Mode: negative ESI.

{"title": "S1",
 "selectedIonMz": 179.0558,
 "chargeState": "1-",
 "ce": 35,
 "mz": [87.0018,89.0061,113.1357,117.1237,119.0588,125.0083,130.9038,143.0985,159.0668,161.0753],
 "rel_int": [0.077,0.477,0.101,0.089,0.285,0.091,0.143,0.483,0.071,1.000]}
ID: Best ion formula, uncertain: C6H11O6-. A better scan would help confirm this. Much of the strong signal is not assigned to this ion. Observed at 22.9 min.

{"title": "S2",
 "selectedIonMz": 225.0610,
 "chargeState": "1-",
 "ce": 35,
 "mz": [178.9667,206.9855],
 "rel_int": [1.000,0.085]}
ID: Best ion formula, uncertain: C7H13O8-. This ion alone may not settle the call. Much of the strong signal is not assigned to this ion. Observed at 23.0 min.

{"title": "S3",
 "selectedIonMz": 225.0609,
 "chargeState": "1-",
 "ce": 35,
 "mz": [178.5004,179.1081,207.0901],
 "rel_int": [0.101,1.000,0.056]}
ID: Best ion formula, uncertain: C7H13O8-. This ion alone may not settle the call. Much of the strong signal is not assigned to this ion. Observed at 23.0 min.

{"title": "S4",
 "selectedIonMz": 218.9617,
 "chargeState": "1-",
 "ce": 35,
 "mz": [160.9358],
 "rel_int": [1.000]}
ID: Best ion formula, uncertain: C8H5Cl2O3-. Much of the strong signal is not assigned to this ion. Observed at 22.9 min.

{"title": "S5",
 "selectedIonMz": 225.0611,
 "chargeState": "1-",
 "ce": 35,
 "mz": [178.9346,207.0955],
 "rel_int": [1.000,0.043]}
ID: Best ion formula, uncertain: C7H13O8-. A better scan would help confirm this. Much of the strong signal is not assigned to this ion. Observed at 23.1 min.

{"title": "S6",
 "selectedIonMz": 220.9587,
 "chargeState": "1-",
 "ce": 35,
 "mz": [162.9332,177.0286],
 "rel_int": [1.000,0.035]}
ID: Best ion formula, uncertain: C8H5Cl2O3-. The selected precursor is its M+2 isotope peak. Observed at 22.8 min.

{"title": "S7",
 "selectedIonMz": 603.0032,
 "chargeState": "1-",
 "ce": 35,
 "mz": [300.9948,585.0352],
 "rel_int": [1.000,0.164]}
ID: Best ion formula, uncertain: C28H11O16-. This ion alone may not settle the call. Much of the strong signal is not assigned to this ion. Observed at 23.0 min.

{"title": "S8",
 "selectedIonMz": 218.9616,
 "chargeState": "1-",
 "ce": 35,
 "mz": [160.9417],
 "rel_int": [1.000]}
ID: The ion is C8H5Cl2O3-. A better scan would help confirm this. Much of the strong signal is not assigned to this ion. Observed at 22.8 min.

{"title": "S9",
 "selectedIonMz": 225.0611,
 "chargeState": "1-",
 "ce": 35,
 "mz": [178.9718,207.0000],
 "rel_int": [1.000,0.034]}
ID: Best ion formula, uncertain: C7H13O8-. A better scan would help confirm this. Much of the strong signal is not assigned to this ion. Observed at 23.1 min.

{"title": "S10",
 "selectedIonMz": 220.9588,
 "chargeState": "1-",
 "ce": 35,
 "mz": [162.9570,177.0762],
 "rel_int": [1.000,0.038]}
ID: The ion is C8H5Cl2O3-. The selected precursor is its M+2 isotope peak. Observed at 22.8 min.

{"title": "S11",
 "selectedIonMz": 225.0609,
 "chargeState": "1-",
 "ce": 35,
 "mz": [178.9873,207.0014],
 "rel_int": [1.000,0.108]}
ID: Best ion formula, uncertain: C7H13O8-. This ion alone may not settle the call. Much of the strong signal is not assigned to this ion. Observed at 22.9 min.

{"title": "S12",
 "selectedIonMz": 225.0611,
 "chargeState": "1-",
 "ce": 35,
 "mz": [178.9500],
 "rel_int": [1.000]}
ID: Best ion formula, uncertain: C7H13O8-. A better scan would help confirm this. Much of the strong signal is not assigned to this ion. Observed at 23.1 min.

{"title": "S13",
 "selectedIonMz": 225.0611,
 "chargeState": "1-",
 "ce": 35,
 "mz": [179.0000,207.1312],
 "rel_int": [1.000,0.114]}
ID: Best ion formula, uncertain: C7H13O8-. This ion alone may not settle the call. Much of the strong signal is not assigned to this ion. Observed at 22.9 min.

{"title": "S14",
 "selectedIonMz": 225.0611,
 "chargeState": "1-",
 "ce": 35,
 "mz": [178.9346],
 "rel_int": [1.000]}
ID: Best ion formula, uncertain: C7H13O8-. A better scan would help confirm this. Much of the strong signal is not assigned to this ion. Observed at 23.2 min.

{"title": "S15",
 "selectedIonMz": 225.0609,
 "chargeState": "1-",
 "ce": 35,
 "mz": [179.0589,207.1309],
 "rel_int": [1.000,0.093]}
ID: Best ion formula, uncertain: C7H13O8-. This ion alone may not settle the call. Observed at 22.9 min.

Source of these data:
Listed for the study as a whole: Jatropha curcas, blank sample
Mass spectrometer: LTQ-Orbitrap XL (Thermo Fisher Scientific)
Run details: organism: Jatropha curcas; isolate: KDRI2022_SE15_JC0002; dev stage: stage 2; tissue: fruit
Dataset: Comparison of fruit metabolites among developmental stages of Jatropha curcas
